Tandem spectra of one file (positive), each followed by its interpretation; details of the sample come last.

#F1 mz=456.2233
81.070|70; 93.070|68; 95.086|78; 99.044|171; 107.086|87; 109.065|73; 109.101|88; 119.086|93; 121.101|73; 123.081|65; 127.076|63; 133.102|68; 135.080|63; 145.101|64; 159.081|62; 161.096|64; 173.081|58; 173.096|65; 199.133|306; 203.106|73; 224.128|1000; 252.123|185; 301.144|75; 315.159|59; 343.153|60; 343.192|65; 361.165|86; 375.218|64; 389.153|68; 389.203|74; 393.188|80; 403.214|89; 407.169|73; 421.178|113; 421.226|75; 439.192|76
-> Composition C22H34NO9+; not identified further. A better scan would help confirm this. (p = 0.96). Retention time: 8.1 min.
Annotated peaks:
m/z 361.165 C20H25O6+ (loss of C2H9NO3)
m/z 343.153 C20H23O5+
m/z 315.159 C19H23O4+
m/z 252.123 C13H18NO4+
m/z 224.128 C12H18NO3+
m/z 203.106 C13H15O2+
m/z 199.133 C11H19O3+
m/z 173.096 C12H13O+
m/z 173.081 C8H13O4+
m/z 161.096 C11H13O+
m/z 159.081 C11H11O+
m/z 145.101 C11H13+
m/z 135.080 C9H11O+
m/z 133.102 C10H13+
m/z 127.076 C7H11O2+
m/z 123.081 C8H11O+
m/z 121.101 C9H13+
m/z 119.086 C9H11+
m/z 109.101 C8H13+
m/z 109.065 C7H9O+
m/z 107.086 C8H11+
m/z 99.044 C5H7O2+
m/z 95.086 C7H11+
m/z 93.070 C7H9+
m/z 81.070 C6H9+

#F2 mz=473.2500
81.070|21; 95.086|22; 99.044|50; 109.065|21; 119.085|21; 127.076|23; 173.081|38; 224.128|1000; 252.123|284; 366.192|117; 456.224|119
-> Neutral losses: NH3 to 456.224. Ranked ion formulas (unconfirmed): C22H37N2O9+ (91% of fragment height); C23H41N2O4S2+ (94% of fragment height). If C22H37N2O9+: assigned ions: 456.224 C22H34NO9+, 366.192 C19H28NO6+, 252.123 C13H18NO4+, 224.128 C12H18NO3+, 99.044 C5H7O2+. Retention time: 8.1 min.

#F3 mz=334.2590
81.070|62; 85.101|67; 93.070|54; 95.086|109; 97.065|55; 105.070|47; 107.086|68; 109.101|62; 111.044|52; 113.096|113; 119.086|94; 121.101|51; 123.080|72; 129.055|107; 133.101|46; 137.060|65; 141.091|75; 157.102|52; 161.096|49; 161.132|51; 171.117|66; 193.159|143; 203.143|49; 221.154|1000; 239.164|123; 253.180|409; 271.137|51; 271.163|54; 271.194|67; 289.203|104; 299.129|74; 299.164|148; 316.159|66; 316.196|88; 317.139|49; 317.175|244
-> C17H36NO5+; most likely C17H32O5 as [M+NH4]+. No structure assigned. (p = 0.89). Retention time: 8.2 min.
Annotated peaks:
m/z 253.180 C15H25O3+ (loss of C2H11NO2)
m/z 239.164 C14H23O3+ (loss of C3H13NO2)
m/z 221.154 C14H21O2+
m/z 203.143 C14H19O+
m/z 171.117 C13H15+
m/z 161.132 C12H17+
m/z 161.096 C11H13O+
m/z 157.102 C12H13+
m/z 141.091 C8H13O2+
m/z 137.060 C8H9O2+
m/z 133.101 C10H13+
m/z 129.055 C6H9O3+
m/z 123.080 C8H11O+
m/z 121.101 C9H13+
m/z 119.086 C9H11+
m/z 113.096 C7H13O+
m/z 111.044 C6H7O2+
m/z 109.101 C8H13+
m/z 107.086 C8H11+
m/z 105.070 C8H9+
m/z 97.065 C6H9O+
m/z 95.086 C7H11+
m/z 93.070 C7H9+
m/z 85.101 C6H13+
m/z 81.070 C6H9+

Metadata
Source given for the study: environmental samples
MS platform: Q Exactive
Study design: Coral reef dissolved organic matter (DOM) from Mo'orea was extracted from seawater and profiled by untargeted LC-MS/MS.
Material: seawater DOM (PPL extract)
Setting: coral reef, Mo'orea
Method: Q Exactive LC-MS/MS, PPL extract
Project: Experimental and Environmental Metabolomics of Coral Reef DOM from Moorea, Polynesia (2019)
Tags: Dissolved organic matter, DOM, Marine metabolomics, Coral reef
